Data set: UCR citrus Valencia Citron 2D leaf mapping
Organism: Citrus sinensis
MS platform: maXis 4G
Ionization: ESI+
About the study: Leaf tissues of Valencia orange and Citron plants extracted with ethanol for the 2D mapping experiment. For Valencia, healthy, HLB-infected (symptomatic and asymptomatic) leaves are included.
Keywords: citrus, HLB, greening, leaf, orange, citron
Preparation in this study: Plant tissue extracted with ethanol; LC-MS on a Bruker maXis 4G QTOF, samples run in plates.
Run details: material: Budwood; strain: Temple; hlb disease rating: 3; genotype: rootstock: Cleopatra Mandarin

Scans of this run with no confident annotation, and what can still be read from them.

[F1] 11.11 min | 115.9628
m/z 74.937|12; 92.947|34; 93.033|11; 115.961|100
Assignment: Likely inorganic or metal-containing ion. A better scan would help confirm this.

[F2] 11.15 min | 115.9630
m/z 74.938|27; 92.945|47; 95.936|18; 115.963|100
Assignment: Likely inorganic or metal-containing ion.

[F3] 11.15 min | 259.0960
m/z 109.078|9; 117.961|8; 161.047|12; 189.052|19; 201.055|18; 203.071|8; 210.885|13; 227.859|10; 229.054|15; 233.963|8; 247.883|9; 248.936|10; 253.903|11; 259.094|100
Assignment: Composition C15H15O4+; not identified further. A better scan would help confirm this.

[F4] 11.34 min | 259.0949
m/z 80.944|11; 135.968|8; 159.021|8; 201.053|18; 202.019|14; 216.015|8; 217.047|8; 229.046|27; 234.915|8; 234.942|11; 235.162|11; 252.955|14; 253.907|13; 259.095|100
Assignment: Composition C15H15O4+; not identified further. A better scan would help confirm this.

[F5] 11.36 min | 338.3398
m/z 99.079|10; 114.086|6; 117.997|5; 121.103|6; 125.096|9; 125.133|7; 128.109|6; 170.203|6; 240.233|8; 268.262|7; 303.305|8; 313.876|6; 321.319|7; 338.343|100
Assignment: Composition C22H44NO+; not identified further. A better scan would help confirm this.

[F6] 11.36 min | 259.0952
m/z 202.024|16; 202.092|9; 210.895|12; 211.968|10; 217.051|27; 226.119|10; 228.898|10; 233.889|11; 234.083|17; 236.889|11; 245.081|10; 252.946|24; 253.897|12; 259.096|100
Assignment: Composition C15H15O4+; not identified further. A better scan would help confirm this.

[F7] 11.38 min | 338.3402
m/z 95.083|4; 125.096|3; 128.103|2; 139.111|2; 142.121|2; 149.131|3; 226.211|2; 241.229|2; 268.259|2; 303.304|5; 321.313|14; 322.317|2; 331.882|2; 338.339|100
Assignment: Tentative composition C22H44NO+.

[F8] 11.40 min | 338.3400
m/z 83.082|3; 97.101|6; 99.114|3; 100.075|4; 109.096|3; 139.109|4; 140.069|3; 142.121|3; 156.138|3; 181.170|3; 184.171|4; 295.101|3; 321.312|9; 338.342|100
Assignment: Tentatively the lipid FA 22:1 amide (C22H43NO, [M+H]+).

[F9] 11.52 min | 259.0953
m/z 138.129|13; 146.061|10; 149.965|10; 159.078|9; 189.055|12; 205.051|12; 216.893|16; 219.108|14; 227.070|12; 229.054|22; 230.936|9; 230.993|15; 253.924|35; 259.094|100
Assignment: Composition C15H15O4+; not identified further. A better scan would help confirm this.

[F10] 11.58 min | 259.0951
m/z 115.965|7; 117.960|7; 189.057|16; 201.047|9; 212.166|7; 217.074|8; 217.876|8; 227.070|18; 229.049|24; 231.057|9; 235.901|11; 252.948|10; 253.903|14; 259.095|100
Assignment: Composition C15H15O4+; not identified further. A better scan would help confirm this.

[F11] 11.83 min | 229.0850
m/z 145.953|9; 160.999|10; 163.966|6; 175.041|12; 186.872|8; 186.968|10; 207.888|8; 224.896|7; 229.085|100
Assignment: Composition C14H13O3+; not identified further. A better scan would help confirm this.

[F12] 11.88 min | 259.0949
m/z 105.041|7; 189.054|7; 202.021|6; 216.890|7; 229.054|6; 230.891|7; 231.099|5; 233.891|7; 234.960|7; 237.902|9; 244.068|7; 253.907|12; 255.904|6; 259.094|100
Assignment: Composition C15H15O4+; not identified further. A better scan would help confirm this.

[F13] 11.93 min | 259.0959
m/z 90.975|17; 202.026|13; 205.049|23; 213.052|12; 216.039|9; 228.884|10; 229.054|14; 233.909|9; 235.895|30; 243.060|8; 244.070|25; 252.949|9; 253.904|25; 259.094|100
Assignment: Tentative composition C15H15O4+. A better scan would help confirm this.

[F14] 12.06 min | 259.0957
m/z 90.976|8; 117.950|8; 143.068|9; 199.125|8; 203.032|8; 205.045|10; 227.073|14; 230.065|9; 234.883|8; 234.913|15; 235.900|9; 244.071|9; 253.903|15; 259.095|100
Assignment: Composition C15H15O4+; not identified further. A better scan would help confirm this.

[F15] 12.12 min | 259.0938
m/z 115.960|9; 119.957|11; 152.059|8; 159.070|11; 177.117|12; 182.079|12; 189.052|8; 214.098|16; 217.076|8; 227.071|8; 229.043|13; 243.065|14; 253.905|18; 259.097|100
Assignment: Composition C15H15O4+; not identified further. A better scan would help confirm this.

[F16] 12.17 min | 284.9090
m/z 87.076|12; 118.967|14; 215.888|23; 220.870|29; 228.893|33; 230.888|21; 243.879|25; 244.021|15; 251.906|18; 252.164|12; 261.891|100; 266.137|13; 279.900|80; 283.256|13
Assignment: Likely inorganic or metal-containing ion. A better scan would help confirm this.

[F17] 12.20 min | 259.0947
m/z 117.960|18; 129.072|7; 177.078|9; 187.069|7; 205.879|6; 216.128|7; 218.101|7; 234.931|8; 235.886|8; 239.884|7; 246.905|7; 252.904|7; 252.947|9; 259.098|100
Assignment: Tentative composition C15H15O4+. A better scan would help confirm this.

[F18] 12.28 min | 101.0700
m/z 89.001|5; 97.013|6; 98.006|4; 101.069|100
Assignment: Tentative composition C4H9N2O+. A better scan would help confirm this.

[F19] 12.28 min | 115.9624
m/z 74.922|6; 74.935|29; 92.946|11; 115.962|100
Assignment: Likely inorganic or metal-containing ion. A better scan would help confirm this.

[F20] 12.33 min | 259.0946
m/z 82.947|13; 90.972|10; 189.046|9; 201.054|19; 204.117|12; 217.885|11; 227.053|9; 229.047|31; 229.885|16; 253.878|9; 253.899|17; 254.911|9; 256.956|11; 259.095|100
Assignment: Composition C15H15O4+; not identified further. A better scan would help confirm this.

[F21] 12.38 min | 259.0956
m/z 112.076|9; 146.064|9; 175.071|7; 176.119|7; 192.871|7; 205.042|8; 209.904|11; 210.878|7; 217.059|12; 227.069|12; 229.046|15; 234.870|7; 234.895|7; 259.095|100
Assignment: Composition C15H15O4+; not identified further. A better scan would help confirm this.

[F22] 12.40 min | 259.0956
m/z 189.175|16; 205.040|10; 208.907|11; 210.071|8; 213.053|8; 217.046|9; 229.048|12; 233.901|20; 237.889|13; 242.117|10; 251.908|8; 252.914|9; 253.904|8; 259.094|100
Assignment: Composition C15H15O4+; not identified further. A better scan would help confirm this.

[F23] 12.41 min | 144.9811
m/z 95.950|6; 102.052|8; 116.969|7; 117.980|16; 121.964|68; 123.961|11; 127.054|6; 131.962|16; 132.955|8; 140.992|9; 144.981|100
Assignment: Likely inorganic or metal-containing ion.

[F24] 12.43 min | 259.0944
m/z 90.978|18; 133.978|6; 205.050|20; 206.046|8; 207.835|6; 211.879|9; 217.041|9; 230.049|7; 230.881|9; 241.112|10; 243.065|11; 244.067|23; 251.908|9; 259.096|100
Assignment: Tentative composition C15H15O4+. A better scan would help confirm this.

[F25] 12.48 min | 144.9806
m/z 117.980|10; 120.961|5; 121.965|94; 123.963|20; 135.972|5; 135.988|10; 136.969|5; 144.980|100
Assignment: Tentative composition C2H7ClO3P+. A better scan would help confirm this. Some main peaks are unassigned, so the spectrum may be mixed.

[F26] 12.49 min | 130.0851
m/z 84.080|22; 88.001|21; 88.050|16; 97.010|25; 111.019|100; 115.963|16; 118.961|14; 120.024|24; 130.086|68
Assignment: Composition C6H12NO2+; not identified further. Some main peaks are unassigned, so the spectrum may be mixed.

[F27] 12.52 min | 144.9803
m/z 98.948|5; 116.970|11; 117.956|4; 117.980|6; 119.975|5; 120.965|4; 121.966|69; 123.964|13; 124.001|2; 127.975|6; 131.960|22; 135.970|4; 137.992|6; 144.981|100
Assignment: Likely inorganic or metal-containing ion.

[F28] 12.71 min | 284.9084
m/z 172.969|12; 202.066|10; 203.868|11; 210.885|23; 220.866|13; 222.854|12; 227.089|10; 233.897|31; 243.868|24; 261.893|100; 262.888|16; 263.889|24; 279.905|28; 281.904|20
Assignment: Likely inorganic or metal-containing ion. A better scan would help confirm this.

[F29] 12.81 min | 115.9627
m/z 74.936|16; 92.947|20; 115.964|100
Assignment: Likely inorganic or metal-containing ion. A better scan would help confirm this.
